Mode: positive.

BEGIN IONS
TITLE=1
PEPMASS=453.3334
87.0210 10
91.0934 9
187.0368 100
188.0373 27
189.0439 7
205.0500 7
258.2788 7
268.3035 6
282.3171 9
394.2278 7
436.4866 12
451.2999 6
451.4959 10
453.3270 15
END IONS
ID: Tentative composition C30H45O3+. This scan alone may not settle the call. Some main peaks are unassigned, so the spectrum may be mixed. Retention time: 10.9 min.

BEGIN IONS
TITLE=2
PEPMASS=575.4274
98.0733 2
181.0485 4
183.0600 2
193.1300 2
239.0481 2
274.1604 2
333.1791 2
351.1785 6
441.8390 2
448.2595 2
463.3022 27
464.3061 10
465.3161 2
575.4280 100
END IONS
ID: Tentative composition C33H60NaO6+. Estimated probability 0.72. Retention time: 11.5 min.
Peak formulas, by exact mass: 181.0485 C9H9O4+; 351.1785 C17H28NaO6+; 463.3022 C25H44NaO6+ (C8H16 lost); 465.3161 C25H46NaO6+ (C8H14 lost); 575.4280 C33H60NaO6+ (precursor)

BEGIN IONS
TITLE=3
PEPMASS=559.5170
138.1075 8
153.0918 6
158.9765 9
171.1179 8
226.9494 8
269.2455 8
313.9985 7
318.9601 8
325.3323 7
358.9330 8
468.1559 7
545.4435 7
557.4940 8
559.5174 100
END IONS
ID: Tentative composition C34H68N2NaO2+. This ion alone may not settle the call. Retention time: 12.0 min.

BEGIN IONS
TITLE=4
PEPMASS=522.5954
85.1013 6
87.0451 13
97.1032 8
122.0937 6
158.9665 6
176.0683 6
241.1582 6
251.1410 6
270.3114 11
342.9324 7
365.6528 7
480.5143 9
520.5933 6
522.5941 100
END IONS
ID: Tentative composition C36H76N+. Retention time: 12.0 min.

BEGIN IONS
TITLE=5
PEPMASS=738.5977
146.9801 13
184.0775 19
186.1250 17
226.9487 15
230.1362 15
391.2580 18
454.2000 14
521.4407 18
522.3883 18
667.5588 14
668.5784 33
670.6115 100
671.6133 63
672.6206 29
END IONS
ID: Unknown. Retention time: 12.2 min.

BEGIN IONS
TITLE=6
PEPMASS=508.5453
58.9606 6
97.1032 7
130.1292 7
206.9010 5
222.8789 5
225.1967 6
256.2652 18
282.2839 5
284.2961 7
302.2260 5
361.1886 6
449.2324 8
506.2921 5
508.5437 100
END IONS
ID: Tentative composition C34H70NO+. Retention time: 12.6 min.

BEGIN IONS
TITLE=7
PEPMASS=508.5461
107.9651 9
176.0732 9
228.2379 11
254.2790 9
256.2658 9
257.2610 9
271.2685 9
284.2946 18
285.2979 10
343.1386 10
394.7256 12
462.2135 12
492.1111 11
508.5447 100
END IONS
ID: Tentative composition C34H70NO+. Retention time: 12.7 min.

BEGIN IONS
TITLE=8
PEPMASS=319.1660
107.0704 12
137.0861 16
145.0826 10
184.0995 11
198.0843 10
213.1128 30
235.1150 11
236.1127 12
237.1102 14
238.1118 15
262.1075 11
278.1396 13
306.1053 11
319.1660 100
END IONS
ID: Low-mass fragments fit 107.0704 C4H11O3+. Retention time: 13.0 min.

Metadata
Source: Homo sapiens
Instrument: maXis
Material: sputum
Method: C18 reversed-phase, positive ESI, maXis qTOF
Data set: Cross Sectional CF Sputum Samples
Accession: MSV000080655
